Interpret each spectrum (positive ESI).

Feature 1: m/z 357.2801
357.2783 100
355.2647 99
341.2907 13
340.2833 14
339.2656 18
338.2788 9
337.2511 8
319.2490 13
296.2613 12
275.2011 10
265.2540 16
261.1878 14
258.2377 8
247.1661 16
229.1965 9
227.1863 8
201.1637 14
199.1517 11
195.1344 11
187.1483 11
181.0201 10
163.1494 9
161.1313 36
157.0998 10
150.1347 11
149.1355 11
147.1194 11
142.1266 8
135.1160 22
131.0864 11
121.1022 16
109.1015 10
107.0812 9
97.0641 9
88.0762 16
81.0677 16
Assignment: Fragment formulas: 265.2540 C18H33O+, 135.1160 C10H15+, 121.1022 C9H13+. The ion is C24H37O2+. tR 338 s.

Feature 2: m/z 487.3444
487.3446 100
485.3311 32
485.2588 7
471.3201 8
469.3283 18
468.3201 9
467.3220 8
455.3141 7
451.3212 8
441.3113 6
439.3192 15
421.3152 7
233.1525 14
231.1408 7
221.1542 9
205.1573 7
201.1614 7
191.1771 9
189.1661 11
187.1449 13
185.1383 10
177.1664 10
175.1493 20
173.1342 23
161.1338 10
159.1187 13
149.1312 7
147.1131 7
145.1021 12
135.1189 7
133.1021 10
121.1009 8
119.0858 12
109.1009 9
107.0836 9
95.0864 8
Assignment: Losses from the precursor: 2 H2O to 451.3212. Fragments: 439.3192 C29H43O3+, 145.1021 C11H13+, 133.1021 C10H13+, 119.0858 C9H11+. The ion is C30H47O5+. tR 338 s.

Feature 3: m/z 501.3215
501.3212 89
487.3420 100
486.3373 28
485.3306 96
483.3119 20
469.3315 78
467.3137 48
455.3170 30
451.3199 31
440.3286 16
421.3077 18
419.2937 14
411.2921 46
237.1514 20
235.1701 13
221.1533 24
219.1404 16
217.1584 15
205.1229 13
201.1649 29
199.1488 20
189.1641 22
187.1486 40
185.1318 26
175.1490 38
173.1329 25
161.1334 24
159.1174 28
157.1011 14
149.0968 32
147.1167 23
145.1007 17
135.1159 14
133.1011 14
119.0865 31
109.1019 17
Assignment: Peaks explained: 455.3170 C29H43O4+, 201.1649 C15H21+, 187.1486 C14H19+, 175.1490 C13H19+, 149.0968 C10H13O+, 119.0865 C9H11+. The ion is C30H45O6+. tR 339 s.

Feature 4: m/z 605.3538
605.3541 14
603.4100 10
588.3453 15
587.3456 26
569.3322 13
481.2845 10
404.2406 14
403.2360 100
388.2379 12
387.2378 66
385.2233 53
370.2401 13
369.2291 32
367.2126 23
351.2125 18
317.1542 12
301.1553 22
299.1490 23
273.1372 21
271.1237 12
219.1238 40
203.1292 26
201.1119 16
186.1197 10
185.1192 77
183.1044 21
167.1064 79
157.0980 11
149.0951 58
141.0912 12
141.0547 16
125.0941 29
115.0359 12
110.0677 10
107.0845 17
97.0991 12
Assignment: Losses from the precursor: 2 H2O to 569.3322. Small ions: 141.0912 C8H13O2+, 141.0547 C7H9O3+. tR 337 s.

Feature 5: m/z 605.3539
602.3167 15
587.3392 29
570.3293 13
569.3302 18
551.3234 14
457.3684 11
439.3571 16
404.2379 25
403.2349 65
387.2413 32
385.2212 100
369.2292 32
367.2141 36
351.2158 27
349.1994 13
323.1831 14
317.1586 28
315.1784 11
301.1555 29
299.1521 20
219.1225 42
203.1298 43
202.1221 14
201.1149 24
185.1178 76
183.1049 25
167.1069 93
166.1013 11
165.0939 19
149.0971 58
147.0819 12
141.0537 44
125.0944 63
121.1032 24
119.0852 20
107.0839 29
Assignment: Losses from the precursor: 2 H2O to 569.3302. Small ions: 119.0852 C9H11+. tR 339 s.

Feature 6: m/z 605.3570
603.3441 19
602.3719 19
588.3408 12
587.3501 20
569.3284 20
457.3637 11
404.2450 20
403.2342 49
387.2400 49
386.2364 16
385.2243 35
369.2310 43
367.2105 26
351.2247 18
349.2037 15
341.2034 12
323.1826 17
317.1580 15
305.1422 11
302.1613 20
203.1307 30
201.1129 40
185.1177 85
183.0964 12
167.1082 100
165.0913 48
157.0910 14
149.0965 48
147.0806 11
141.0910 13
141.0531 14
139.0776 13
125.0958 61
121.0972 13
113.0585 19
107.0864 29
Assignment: Small ions: 149.0965 C10H13O+, 121.0972 C4H13N2O2+, 107.0864 C8H11+. tR 337 s.

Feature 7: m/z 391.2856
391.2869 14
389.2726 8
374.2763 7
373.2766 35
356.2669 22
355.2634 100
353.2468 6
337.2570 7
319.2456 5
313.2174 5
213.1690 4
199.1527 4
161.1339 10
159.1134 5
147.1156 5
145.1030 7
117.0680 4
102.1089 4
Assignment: Losses from the precursor: 2 H2O to 355.2634. Likely cholic acid, CC(CCC(=O)O)C1CCC2C3C(O)CC4CC(O)CCC4(C)C3CC(O)C12C or a close isomer (C24H40O5, [M+H-H2O]+). Class: Steroids and steroid derivatives. A better scan would help confirm this. tR 341 s.
Ranked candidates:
14% cholic acid, CC(CCC(=O)O)C1CCC2C3C(O)CC4CC(O)CCC4(C)C3CC(O)C12C as [M+H-H2O]+
5% 7alpha-hydroxy-3-oxo-5beta-cholan-24-oate, CC(CCC(=O)O)C1CCC2C3C(O)CC4CC(=O)CCC4(C)C3CCC12C as [M+H]+
3% 1,3,12-Trihydroxycholan-24-oic acid, CC(CCC(=O)O)C1CCC2C3CCC4CC(O)CC(O)C4(C)C3CC(O)C12C as [M+H-H2O]+
3% 6a,12a-Dihydroxylithocholic acid, CC(CCC(=O)O)C1CCC2C3CC(O)C4CC(O)CCC4(C)C3CC(O)C12C as [M+H-H2O]+
3% Cygnocholic acid, CC(CCC(=O)O)C1CC(O)C2C3C(O)CC4CC(O)CCC4(C)C3CCC12C as [M+H-H2O]+
72% something else

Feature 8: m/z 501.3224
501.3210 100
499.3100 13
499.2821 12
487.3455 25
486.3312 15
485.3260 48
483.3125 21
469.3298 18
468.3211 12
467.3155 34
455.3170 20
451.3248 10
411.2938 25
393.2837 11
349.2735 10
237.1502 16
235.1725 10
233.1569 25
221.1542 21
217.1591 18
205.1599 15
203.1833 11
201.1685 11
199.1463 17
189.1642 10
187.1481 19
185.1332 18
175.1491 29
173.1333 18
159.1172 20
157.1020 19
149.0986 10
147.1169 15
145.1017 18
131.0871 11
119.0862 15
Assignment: Losses from the precursor: CH2O2 to 455.3170. Assigned ions: 483.3125 C30H43O5+, 221.1542 C14H21O2+, 175.1491 C13H19+, 159.1172 C12H15+. The ion is C30H45O6+. tR 340 s.

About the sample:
Source: Mus musculus
MS platform: maXis
Preparation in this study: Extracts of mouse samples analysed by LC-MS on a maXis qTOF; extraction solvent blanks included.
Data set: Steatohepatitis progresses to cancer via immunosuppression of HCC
Tags: HCC, NAFLD, NASH
